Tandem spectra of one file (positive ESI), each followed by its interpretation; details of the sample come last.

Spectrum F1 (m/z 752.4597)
intense | 100.0761 [C5H10NO+]	261.1597 [C15H21N2O2+]	289.1545 [C16H21N2O3+]
moderate | 402.2387 [C22H32N3O4+]	116.1072 [C6H14NO+]	204.1594 [C10H22NO3+]	86.0970 [C5H12N+]
faint | 120.0810 [C8H10N+]	351.2274 [C19H31N2O4+]	521.3123	154.1226	233.1650	549.3077	89.0602	70.0657
Call: [M+H]+ of C41H61N5O8; a weak lead is CC(C)CC(NC(=O)C(Cc1ccccc1)NC(=O)C(CC(C)(C)C)NC(=O)C(CCc1ccccc1)NC(=O)CN1CCOCC1)C(=O)C(C)(O)CO or something close to it. Likely class: Carboxylic acids and derivatives. Confidence 0.52. tR 7.0 min.

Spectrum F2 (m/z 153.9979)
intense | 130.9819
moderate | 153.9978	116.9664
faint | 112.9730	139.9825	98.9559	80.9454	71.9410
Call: Likely inorganic or metal-containing ion. Confidence 0.80. tR 7.0 min.

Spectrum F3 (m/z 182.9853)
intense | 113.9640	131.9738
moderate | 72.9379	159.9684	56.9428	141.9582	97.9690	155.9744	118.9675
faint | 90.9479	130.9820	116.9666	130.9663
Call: Likely inorganic or metal-containing ion. Confidence 0.80. tR 6.9 min.

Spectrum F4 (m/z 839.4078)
intense | 101.1077 [C5H13N2+]	137.0597 [C8H9O2+]	99.0921 [C5H11N2+]
moderate | 107.0860 [C8H11+]	399.1661	109.0651 [C7H9O+]	95.0495 [C6H7O+]	299.0659 [C15H11N2O5+]	161.0962 [C11H13O+]	179.1067 [C11H15O2+]	111.0807 [C7H11O+]	139.0755 [C8H11O2+]	97.0763 [C5H9N2+]	95.0859 [C7H11+]	133.1013 [C10H13+]	99.0445 [C5H7O2+]	123.0808 [C8H11O+]
faint | 81.0704 [C6H9+]	121.1014 [C9H13+]	69.0340 [C4H5O+]	145.1012 [C11H13+]	100.0999	167.0701 [C9H11O3+]	97.0654 [C6H9O+]	93.0703 [C7H9+]	119.0857 [C9H11+]	70.0657 [C4H8N+]	105.0702 [C8H9+]
Call: [M+H]+ of C43H58N4O13; a weak lead is COC1C=COC2(C)Oc3c(C)c(O)c4c(O)c(c(C=NN5CCN(C)CC5)c(O)c4c3C2=O)NC(=O)C(C)=CC2OC2C(C)C(O)C(C)C(O)C(C)C(OC(C)=O)C1C or something close to it. Likely class: Naphthofurans. Confidence 0.52. tR 7.2 min.
Structure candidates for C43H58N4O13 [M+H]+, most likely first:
COC1C=COC2(C)Oc3c(C)c(O)c4c(O)c(c(C=NN5CCN(C)CC5)c(O)c4c3C2=O)NC(=O)C(C)=CC=CC(C)(O)C(O)C(C)C(O)C(C)C(OC(C)=O)C1C 15%
COC1C=COC2(C)Oc3c(C)c(O)c4c(O)c(c(C=NN5CCN(C)CC5)c(O)c4c3C2=O)NC(=O)C(C)=CC=CC(CO)C(O)C(C)C(O)C(C)C(OC(C)=O)C1C 8%
COC1C=COC2(C)Oc3c(C)c(O)c4c(O)c(c(C=NN5CCN(C)CC5)c(O)c4c3C2=O)NC(=O)C(C)=CC2OC2C(C)C(O)C(C)C(O)C(C)C(OC(C)=O)C1C 5%
other 72%

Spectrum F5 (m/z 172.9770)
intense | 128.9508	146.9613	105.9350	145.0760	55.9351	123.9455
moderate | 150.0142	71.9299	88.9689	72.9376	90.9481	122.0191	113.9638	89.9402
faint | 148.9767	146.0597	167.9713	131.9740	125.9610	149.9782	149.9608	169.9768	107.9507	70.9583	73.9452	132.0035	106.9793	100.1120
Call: Likely inorganic or metal-containing ion. Confidence 0.80. tR 6.8 min.

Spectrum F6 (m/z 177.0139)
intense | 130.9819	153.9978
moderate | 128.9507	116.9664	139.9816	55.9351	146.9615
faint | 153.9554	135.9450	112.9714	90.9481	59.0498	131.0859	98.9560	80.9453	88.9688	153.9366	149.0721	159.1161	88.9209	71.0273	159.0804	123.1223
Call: Likely inorganic or metal-containing ion. Confidence 0.80. tR 6.9 min.

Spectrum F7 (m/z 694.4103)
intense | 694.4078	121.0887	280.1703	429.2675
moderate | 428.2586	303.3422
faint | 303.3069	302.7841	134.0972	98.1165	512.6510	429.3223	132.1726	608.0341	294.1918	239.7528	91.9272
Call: Ranked ion formulas (unconfirmed): C44H56NO6+ (54% of fragment height). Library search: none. tR 6.8 min.

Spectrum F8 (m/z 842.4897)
intense | 109.0651 [C7H9O+]	174.1125 [C8H16NO3+]
moderate | 83.0496 [C5H7O+]	99.0808 [C6H11O+]
faint | 88.0762 [C4H10NO+]	71.0862 [C5H11+]	243.1589 [C13H23O4+]	81.0705 [C6H9+]	98.0969 [C6H12N+]	156.1022 [C8H14NO2+]	116.0708 [C5H10NO2+]	132.1021	87.0446	114.0915	79.0548	100.0761	84.0813	199.1329	115.0994	81.0343	101.0840	127.0757
Call: [M+H]+ of C43H71NO15; a weak lead is CCCCCC(=O)OC1C(C)OC(OC2C(C)OC(OC3C(CC=O)CC(C)C(O)C=CC=CCC(C)OC(=O)CC(OC(C)=O)C3OC)C(O)C2N(C)C)CC1(C)O or something close to it. Likely class: Carboxylic acids and derivatives. Confidence 0.53. tR 7.1 min.
Structure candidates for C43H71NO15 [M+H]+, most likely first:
CCCCCC(=O)OC1C(C)OC(OC2C(C)OC(OC3C(CC=O)CC(C)C(O)C=CC=CCC(C)OC(=O)CC(OC(C)=O)C3OC)C(O)C2N(C)C)CC1(C)O 16%
COC1C(OC(C)=O)CC(=O)OC(C)CC=CC=CC(O)C(C)CC(CC=O)C1OC1OC(C)C(OC2CC(C)(O)C(OC(=O)CCC(C)C)C(C)O2)C(N(C)C)C1O 10%
CCC(=O)OC1CC(=O)OC(C)CC=CC=CC(O)C(C)CC(CC=O)C(OC2OC(C)C(OC3CC(C)(O)C(OC(=O)CC(C)C)C(C)O3)C(N(C)C)C2O)C1OC 3%
other 71%

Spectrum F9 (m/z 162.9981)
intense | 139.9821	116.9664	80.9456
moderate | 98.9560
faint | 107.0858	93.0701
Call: Likely inorganic or metal-containing ion. Confidence 0.80. tR 7.1 min.

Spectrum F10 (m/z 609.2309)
intense | 549.2094 [C29H34NaO9+ (C2H4O2 lost)]	427.1737 [C22H28NaO7+]	609.2300 [C31H38NaO11+ precursor]	367.1528 [C20H24NaO5+]	521.2148 [C28H34NaO8+ (C3H4O3 lost)]
moderate | 105.0336 [C7H5O+]	489.1852
faint | 459.1772 [C26H28NaO6+]	337.1408 [C19H22NaO4+]	549.3047	339.1556	83.0110	61.0220	304.7670	303.3148	399.1784	355.1435	74.0975
Call: [M+Na]+ of C31H38O11; best candidate, uncertain: Baccatin III, CC(=O)OC1C(=O)C2(C)C(O)CC3OCC3(OC(C)=O)C2C(OC(=O)c2ccccc2)C2(O)CC(O)C(C)=C1C2(C)C. Likely class: Prenol lipids. Confidence 0.61. tR 7.1 min.
Structure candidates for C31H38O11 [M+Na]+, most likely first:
Baccatin III, CC(=O)OC1C(=O)C2(C)C(O)CC3OCC3(OC(C)=O)C2C(OC(=O)c2ccccc2)C2(O)CC(O)C(C)=C1C2(C)C 61%
CC(=O)OC1CC2(O)C(OC(=O)c3ccccc3)C3C4(OC(C)=O)COC4CC(O)C3(C)C(=O)C(O)C(=C1C)C2(C)C 12%
CC(=O)OC12COC1CC(O)C1(C)C(=O)C(O)C3=C(C)C(O)CC(OC(C)=O)(C(OC(=O)c4ccccc4)C21)C3(C)C 7%
other 20%

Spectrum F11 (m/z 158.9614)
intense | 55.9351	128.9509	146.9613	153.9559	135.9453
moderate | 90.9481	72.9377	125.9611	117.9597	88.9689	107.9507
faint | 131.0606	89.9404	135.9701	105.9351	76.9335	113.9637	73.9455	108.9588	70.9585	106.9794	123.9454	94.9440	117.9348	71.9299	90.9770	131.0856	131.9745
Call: Likely inorganic or metal-containing ion. Confidence 0.80. tR 7.1 min.

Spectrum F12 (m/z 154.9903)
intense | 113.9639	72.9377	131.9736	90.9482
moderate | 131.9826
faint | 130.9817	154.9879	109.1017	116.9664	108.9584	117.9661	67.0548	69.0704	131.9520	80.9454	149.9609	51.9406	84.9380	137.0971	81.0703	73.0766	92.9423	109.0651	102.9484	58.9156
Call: Likely inorganic or metal-containing ion. Confidence 0.80. tR 7.3 min.

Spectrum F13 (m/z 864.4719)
intense | 864.4731 [C43H71NNaO15+ precursor]
moderate | 303.3282	622.3156	449.2147 [C22H34NaO8+]	109.0652 [C7H9O+]	431.2056 [C22H32NaO7+]
faint | 562.2961	604.3084 [C30H47NNaO10+]	333.0387	578.9373
Call: Ion formula C43H71NNaO15+; adduct and structure open. Likely class: Carboxylic acids and derivatives. Confidence 0.99. tR 7.2 min.

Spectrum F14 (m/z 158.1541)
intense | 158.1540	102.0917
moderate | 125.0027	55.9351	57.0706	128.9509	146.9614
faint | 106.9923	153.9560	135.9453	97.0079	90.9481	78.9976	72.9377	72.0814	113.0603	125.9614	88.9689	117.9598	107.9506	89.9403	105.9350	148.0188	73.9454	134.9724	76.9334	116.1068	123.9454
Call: C9H20NO+; most likely C9H19NO as [M+H]+. No structure assigned. tR 7.3 min.

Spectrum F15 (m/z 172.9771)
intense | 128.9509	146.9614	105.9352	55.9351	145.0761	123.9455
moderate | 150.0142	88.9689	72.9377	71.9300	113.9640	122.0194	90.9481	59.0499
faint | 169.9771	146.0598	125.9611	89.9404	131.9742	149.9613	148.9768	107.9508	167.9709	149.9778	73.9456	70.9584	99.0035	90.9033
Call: Likely inorganic or metal-containing ion. Confidence 0.80. tR 7.2 min.

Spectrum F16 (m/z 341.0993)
intense | 69.0341 [C4H5O+]	257.0389	341.0995 [C17H18NaO6+ precursor]
moderate | 299.0499	111.0445 [C6H7O2+]
faint | 231.0235	269.0392	242.0156	303.3169	297.0332	271.0554	70.0374	83.0499	303.3509	196.7948	154.8145	91.0952	77.9647
Call: [M+Na]+ of C17H18O6; best candidate, uncertain: Dechlorogriseofulvin, COC1=CC(=O)CC(C)C12Oc1cc(OC)cc(OC)c1C2=O. This ion alone may not settle the call. Confidence 0.52. tR 6.9 min.

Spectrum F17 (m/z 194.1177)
intense | 194.1173 [C11H16NO2+ precursor]	135.0441 [C8H7O2+ (C3H9N lost)]
moderate | 58.0658 [C3H8N+]	141.9703
faint | 170.9731	107.0494 [C7H7O+ (C4H9NO lost)]	170.9975	66.0360	131.8479
Call: [M]+ of C11H16NO2; best candidate, uncertain: (4-carboxyphenyl)methyl-trimethylazanium, C[N+](C)(C)Cc1ccc(C(=O)O)cc1. Confidence 0.56. tR 7.0 min.
Structure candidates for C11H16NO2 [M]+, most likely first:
(4-carboxyphenyl)methyl-trimethylazanium, C[N+](C)(C)Cc1ccc(C(=O)O)cc1 56%
(3-carboxyphenyl)methyl-trimethylazanium, C[N+](C)(C)Cc1cccc(C(=O)O)c1 6%
other 38%

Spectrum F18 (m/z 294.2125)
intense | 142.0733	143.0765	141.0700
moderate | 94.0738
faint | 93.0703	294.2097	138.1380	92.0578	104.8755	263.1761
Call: Tentative composition C21H26N+. The selected precursor is its M+2 isotope peak. tR 6.8 min.

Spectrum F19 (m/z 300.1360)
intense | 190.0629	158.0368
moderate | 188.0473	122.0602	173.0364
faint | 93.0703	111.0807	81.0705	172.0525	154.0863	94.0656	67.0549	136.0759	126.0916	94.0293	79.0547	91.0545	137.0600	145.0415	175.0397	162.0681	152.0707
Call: Low-mass fragments fit 122.0602 C7H8NO+, 111.0807 C7H11O+, 93.0703 C7H9+. Ranked ion formulas (unconfirmed): C14H23NO4P+ (92% of fragment height); C15H23ClNO3+ (92% of fragment height). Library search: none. tR 7.0 min.

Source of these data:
MS platform: Q Exactive HF
Preparation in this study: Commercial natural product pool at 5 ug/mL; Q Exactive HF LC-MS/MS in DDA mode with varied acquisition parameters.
Material: commercial natural products pool
Dose: 5 ug/mL
Method: DDA, Top 7
Dataset: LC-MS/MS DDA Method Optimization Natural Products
